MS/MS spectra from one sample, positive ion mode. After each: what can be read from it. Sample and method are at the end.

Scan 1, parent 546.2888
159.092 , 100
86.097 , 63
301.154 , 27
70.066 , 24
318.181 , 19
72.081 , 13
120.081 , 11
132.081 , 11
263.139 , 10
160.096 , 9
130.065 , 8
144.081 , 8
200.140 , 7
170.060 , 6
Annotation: Ion C27H40N5O7+, likely [M+H]+ of C27H39N5O7; structure open. This scan alone may not settle the call. (p = 0.76). Elutes at 181 s.
Peak formulas, by exact mass: m/z 70.066 C4H8N+; m/z 72.081 C4H10N+; m/z 86.097 C5H12N+; m/z 130.065 C9H8N+; m/z 132.081 C9H10N+; m/z 144.081 C10H10N+; m/z 159.092 C10H11N2+; m/z 170.060 C11H8NO+; m/z 200.140 C9H18N3O2+; m/z 263.139 C14H19N2O3+; m/z 301.154 C17H21N2O3+; m/z 318.181 C17H24N3O3+

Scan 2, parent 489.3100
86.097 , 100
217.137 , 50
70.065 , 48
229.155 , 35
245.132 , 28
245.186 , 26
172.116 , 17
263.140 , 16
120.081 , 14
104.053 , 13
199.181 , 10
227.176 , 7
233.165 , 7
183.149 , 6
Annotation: Ion C26H41N4O5+, likely [M+H]+ of C26H40N4O5; structure open. This scan alone may not settle the call. (p = 0.76). Elutes at 181 s.
Peak formulas, by exact mass: m/z 70.065 C4H8N+; m/z 86.097 C5H12N+; m/z 183.149 C10H19N2O+; m/z 199.181 C11H23N2O+; m/z 227.176 C12H23N2O2+; m/z 229.155 C11H21N2O3+; m/z 233.165 C14H21N2O+; m/z 245.132 C19H17+; m/z 245.186 C12H25N2O3+; m/z 263.140 C14H19N2O3+

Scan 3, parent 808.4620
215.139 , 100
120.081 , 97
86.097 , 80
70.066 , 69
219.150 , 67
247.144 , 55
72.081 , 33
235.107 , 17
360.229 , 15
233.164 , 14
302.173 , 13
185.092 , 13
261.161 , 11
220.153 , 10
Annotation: Ion formula probably C42H62N7O9+. (p = 0.59). Elutes at 200 s.
Peak formulas, by exact mass: m/z 70.066 C4H8N+; m/z 72.081 C4H10N+; m/z 86.097 C5H12N+; m/z 185.092 C8H13N2O3+; m/z 215.139 C10H19N2O3+; m/z 219.150 C13H19N2O+; m/z 233.164 C14H21N2O+; m/z 235.107 C12H15N2O3+; m/z 247.144 C14H19N2O2+; m/z 261.161 C15H21N2O2+; m/z 360.229 C20H30N3O3+

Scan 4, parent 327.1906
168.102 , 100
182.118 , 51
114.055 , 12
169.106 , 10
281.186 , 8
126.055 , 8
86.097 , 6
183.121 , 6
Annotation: Ion C16H27N2O5+, likely [M+H]+ of C16H26N2O5; structure open. (p = 0.71). Elutes at 188 s.
Peak formulas, by exact mass: m/z 86.097 C5H12N+; m/z 114.055 C5H8NO2+; m/z 126.055 C6H8NO2+; m/z 168.102 C9H14NO2+; m/z 182.118 C10H16NO2+; m/z 281.186 C15H25N2O3+

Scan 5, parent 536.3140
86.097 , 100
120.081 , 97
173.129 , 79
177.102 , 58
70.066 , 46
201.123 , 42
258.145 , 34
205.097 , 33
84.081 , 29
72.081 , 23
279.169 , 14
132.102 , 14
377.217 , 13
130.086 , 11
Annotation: By mass alone: 132.102 C6H14NO2+, 86.097 C5H12N+, 84.081 C5H10N+, 72.081 C4H10N+, 70.066 C4H8N+. Elutes at 184 s.

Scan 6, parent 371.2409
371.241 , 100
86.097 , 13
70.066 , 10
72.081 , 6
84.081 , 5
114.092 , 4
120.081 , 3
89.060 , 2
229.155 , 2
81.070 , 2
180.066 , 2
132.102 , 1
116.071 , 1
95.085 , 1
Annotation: By mass alone: 116.071 C5H10NO2+, 114.092 C6H12NO+, 95.085 C7H11+, 89.060 C4H9O2+, 86.097 C5H12N+, 84.081 C5H10N+, 81.070 C6H9+, 72.081 C4H10N+, 70.066 C4H8N+. Elutes at 184 s.

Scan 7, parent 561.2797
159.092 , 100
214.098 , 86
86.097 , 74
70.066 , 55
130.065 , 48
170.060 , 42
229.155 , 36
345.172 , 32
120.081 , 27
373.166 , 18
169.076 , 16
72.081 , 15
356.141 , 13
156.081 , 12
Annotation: By mass alone: 159.092 C10H11N2+, 156.081 C11H10N+, 130.065 C9H8N+, 86.097 C5H12N+, 72.081 C4H10N+, 70.066 C4H8N+. Elutes at 199 s.

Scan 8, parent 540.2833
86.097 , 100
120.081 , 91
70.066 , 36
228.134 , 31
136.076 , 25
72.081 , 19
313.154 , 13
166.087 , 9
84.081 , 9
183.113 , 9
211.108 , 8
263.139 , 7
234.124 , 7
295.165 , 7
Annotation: By mass alone: 86.097 C5H12N+, 84.081 C5H10N+, 72.081 C4H10N+, 70.066 C4H8N+. Elutes at 182 s.

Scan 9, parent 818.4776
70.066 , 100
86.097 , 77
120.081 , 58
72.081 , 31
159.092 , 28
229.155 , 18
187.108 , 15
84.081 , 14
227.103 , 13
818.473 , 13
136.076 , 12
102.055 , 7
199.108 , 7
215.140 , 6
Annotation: By mass alone: 159.092 C10H11N2+, 102.055 C4H8NO2+, 86.097 C5H12N+, 84.081 C5H10N+, 72.081 C4H10N+, 70.066 C4H8N+. Elutes at 187 s.

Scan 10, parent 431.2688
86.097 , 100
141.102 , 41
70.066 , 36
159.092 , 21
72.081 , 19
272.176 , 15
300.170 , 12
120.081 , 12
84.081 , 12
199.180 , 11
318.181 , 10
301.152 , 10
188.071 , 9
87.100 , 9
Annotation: By mass alone: 159.092 C10H11N2+, 86.097 C5H12N+, 84.081 C5H10N+, 72.081 C4H10N+, 70.066 C4H8N+. Tentative formulas, best first: C28H35N2O2+ (83% of fragment height). Elutes at 180 s.

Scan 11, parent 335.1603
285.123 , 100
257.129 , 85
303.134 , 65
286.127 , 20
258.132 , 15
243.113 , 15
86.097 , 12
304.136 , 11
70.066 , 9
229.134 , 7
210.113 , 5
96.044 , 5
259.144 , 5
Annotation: Ion formula probably C17H23N2O5+. (p = 0.67). Elutes at 185 s.
Peak formulas, by exact mass: m/z 70.066 C4H8N+; m/z 86.097 C5H12N+; m/z 96.044 C5H6NO+; m/z 210.113 C11H16NO3+; m/z 229.134 C14H17N2O+; m/z 243.113 C14H15N2O2+; m/z 257.129 C15H17N2O2+; m/z 259.144 C15H19N2O2+; m/z 285.123 C16H17N2O3+; m/z 303.134 C16H19N2O4+

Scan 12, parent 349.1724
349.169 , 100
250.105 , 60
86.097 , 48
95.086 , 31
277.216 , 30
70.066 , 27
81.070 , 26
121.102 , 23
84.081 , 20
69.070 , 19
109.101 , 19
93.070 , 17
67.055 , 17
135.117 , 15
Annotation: By mass alone: 135.117 C10H15+, 121.102 C9H13+, 109.101 C8H13+, 95.086 C7H11+, 93.070 C7H9+, 86.097 C5H12N+, 84.081 C5H10N+, 81.070 C6H9+, 70.066 C4H8N+, 69.070 C5H9+, 67.055 C5H7+. Elutes at 191 s.

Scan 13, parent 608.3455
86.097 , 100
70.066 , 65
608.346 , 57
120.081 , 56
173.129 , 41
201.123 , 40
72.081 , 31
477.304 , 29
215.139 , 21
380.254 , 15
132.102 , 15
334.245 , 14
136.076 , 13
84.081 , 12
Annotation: By mass alone: 86.097 C5H12N+, 84.081 C5H10N+, 72.081 C4H10N+, 70.066 C4H8N+. Elutes at 183 s.

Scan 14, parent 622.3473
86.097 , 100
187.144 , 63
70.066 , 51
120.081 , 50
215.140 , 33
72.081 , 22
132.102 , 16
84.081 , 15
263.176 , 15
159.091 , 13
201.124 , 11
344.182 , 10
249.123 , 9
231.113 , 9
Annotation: By mass alone: 159.091 C10H11N2+, 132.102 C6H14NO2+, 86.097 C5H12N+, 84.081 C5H10N+, 72.081 C4H10N+, 70.066 C4H8N+. Elutes at 185 s.

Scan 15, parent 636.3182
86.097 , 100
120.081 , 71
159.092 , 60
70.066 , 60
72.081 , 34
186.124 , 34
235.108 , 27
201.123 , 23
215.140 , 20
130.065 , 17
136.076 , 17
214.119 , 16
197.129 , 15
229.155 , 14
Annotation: By mass alone: 159.092 C10H11N2+, 136.076 C8H10NO+, 130.065 C9H8N+, 86.097 C5H12N+, 72.081 C4H10N+, 70.066 C4H8N+. Elutes at 184 s.

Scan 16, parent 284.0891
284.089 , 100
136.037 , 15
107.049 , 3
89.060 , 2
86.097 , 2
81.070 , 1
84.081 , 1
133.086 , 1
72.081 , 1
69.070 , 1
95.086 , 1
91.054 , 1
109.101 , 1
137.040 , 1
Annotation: Ion formula probably C14H15NNaO4+. (p = 0.56). Elutes at 181 s.
Chance of each structure for C14H15NO4 [M+Na]+: O=C(CCc1ccc(O)cc1)N1CCC2OC2C1=O (in silico) 12%; other 88%
Peak formulas, by exact mass: m/z 69.070 C5H9+; m/z 72.081 C4H10N+; m/z 81.070 C6H9+; m/z 84.081 C5H10N+; m/z 91.054 C7H7+; m/z 95.086 C7H11+; m/z 107.049 C7H7O+; m/z 109.101 C8H13+; m/z 136.037 C5H7NNaO2+; m/z 284.089 precursor

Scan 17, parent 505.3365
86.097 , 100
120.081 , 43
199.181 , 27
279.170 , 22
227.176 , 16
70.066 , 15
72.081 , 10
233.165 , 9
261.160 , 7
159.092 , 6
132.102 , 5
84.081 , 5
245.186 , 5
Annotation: Ion C27H45N4O5+, likely [M+H]+ of C27H44N4O5; structure open. (p = 0.85). Elutes at 196 s.
Chance of each structure for C27H44N4O5 [M+H]+: CC(C)CC(N)C(=O)NC(CC(C)C)C(=O)NC(Cc1ccccc1)C(=O)NC(CC(C)C)C(=O)O 14%; other 86%
Peak formulas, by exact mass: m/z 70.066 C4H8N+; m/z 72.081 C4H10N+; m/z 84.081 C5H10N+; m/z 86.097 C5H12N+; m/z 132.102 C6H14NO2+; m/z 159.092 C10H11N2+; m/z 199.181 C11H23N2O+; m/z 227.176 C12H23N2O2+; m/z 233.165 C14H21N2O+; m/z 245.186 C12H25N2O3+; m/z 261.160 C15H21N2O2+; m/z 279.170 C15H23N2O3+

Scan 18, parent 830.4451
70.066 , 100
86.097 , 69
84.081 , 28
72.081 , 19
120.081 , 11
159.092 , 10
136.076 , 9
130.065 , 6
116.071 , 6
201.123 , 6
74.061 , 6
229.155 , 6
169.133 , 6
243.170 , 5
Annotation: Ion formula probably C44H60N7O9+. (p = 0.76). Elutes at 199 s.
Peak formulas, by exact mass: m/z 70.066 C4H8N+; m/z 72.081 C4H10N+; m/z 74.061 C3H8NO+; m/z 84.081 C5H10N+; m/z 86.097 C5H12N+; m/z 116.071 C5H10NO2+; m/z 130.065 C9H8N+; m/z 136.076 C8H10NO+; m/z 159.092 C10H11N2+; m/z 169.133 C9H17N2O+; m/z 201.123 C9H17N2O3+; m/z 229.155 C11H21N2O3+; m/z 243.170 C12H23N2O3+

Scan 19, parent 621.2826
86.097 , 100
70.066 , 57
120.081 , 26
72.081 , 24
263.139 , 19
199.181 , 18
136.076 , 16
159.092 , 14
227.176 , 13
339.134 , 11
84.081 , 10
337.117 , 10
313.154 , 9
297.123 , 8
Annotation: By mass alone: 159.092 C10H11N2+, 86.097 C5H12N+, 84.081 C5H10N+, 72.081 C4H10N+, 70.066 C4H8N+. Elutes at 193 s.

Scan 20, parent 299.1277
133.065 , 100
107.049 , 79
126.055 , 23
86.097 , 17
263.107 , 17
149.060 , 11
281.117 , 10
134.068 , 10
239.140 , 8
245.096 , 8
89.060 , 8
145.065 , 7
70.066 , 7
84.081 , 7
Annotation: Neutral losses: H2O to 281.117, 2 H2O to 263.107. By mass alone: 89.060 C4H9O2+, 86.097 C5H12N+, 84.081 C5H10N+, 70.066 C4H8N+. Elutes at 186 s.

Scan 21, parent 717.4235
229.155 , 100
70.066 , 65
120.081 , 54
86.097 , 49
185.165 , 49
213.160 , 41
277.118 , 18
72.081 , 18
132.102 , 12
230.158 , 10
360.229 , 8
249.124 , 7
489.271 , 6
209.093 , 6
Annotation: By mass alone: 86.097 C5H12N+, 72.081 C4H10N+, 70.066 C4H8N+. Elutes at 188 s.

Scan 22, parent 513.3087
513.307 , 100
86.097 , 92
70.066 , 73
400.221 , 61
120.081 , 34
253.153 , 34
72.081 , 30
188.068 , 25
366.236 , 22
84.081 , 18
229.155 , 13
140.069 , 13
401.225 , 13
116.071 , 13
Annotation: By mass alone: 116.071 C5H10NO2+, 86.097 C5H12N+, 84.081 C5H10N+, 72.081 C4H10N+, 70.066 C4H8N+. Elutes at 192 s.

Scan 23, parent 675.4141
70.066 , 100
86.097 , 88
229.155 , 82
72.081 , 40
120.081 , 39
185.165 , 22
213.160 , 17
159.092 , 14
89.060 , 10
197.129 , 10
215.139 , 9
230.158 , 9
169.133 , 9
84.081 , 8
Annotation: By mass alone: 159.092 C10H11N2+, 89.060 C4H9O2+, 86.097 C5H12N+, 84.081 C5H10N+, 72.081 C4H10N+, 70.066 C4H8N+. Elutes at 182 s.

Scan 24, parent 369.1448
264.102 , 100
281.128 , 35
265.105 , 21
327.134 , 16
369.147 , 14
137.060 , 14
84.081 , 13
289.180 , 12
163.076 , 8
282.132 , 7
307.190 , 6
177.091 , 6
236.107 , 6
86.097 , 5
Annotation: Ion C20H21N2O5+, likely [M+H]+ of C20H20N2O5; structure open. (p = 0.74). Elutes at 200 s.
Chance of each structure for C20H20N2O5 [M+H]+: CC(=O)NC(CCCCN1C(=O)c2cccc3cccc(c23)C1=O)C(=O)O (in silico) 15%; other 85%
Peak formulas, by exact mass: m/z 84.081 C5H10N+; m/z 86.097 C5H12N+; m/z 137.060 C8H9O2+; m/z 163.076 C10H11O2+; m/z 177.091 C11H13O2+; m/z 236.107 C16H14NO+; m/z 264.102 C17H14NO2+; m/z 281.128 C17H17N2O2+; m/z 327.134 C18H19N2O4+; m/z 369.147 precursor

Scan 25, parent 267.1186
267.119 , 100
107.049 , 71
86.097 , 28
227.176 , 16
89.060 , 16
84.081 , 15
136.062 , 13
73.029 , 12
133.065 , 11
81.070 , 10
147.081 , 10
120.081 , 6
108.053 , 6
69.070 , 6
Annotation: By mass alone: 89.060 C4H9O2+, 81.070 C6H9+, 73.029 C3H5O2+. Tentative formulas, best first: C9H19N2O7+ (77% of fragment height). Elutes at 183 s.

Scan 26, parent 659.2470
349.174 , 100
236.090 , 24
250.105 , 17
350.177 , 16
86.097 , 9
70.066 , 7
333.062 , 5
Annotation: By mass alone: 86.097 C5H12N+, 70.066 C4H8N+. Elutes at 188 s.

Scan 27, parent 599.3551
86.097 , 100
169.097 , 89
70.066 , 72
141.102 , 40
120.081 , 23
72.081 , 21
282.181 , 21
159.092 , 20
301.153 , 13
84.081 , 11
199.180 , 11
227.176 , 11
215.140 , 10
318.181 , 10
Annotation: [M+H]+ of C31H46N6O6; a weak lead is CCC(C)C(NC(=O)C(C)NC(=O)C1CCCN1C(=O)C(N)Cc1c[nH]c2ccccc12)C(=O)NC(CC(C)C)C(=O)O or something close to it. Class: Polypeptides. (p = 0.51). Elutes at 192 s.
Peak formulas, by exact mass: m/z 70.066 C4H8N+; m/z 72.081 C4H10N+; m/z 84.081 C5H10N+; m/z 86.097 C5H12N+; m/z 141.102 C7H13N2O+; m/z 159.092 C10H11N2+; m/z 169.097 C8H13N2O2+; m/z 199.180 C11H23N2O+; m/z 215.140 C10H19N2O3+; m/z 227.176 C12H23N2O2+; m/z 282.181 C14H24N3O3+; m/z 318.181 C17H24N3O3+

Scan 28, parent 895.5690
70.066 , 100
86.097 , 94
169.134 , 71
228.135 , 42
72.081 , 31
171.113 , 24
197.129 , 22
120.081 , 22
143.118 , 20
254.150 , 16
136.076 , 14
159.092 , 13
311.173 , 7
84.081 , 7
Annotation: By mass alone: 159.092 C10H11N2+, 86.097 C5H12N+, 84.081 C5H10N+, 72.081 C4H10N+, 70.066 C4H8N+. Elutes at 194 s.

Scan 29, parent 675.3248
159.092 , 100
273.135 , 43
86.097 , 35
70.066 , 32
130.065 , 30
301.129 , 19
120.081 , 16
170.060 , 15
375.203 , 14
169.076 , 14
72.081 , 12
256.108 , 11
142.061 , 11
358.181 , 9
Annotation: Ion formula probably C39H43N6O5+. This scan alone may not settle the call. (p = 0.68). Elutes at 198 s.
Peak formulas, by exact mass: m/z 70.066 C4H8N+; m/z 72.081 C4H10N+; m/z 86.097 C5H12N+; m/z 130.065 C9H8N+; m/z 142.061 C5H8N3O2+; m/z 159.092 C10H11N2+; m/z 169.076 C11H9N2+; m/z 170.060 C11H8NO+; m/z 256.108 C14H14N3O2+; m/z 273.135 C14H17N4O2+; m/z 301.129 C15H17N4O3+; m/z 358.181 C24H24NO2+; m/z 375.203 C19H27N4O4+

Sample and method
Source: Mus musculus
Mass spectrometer: Q Exactive
Method: C18 UHPLC, Q Exactive, positive mode
Material: feces
Strain: C57BL/6N
Title: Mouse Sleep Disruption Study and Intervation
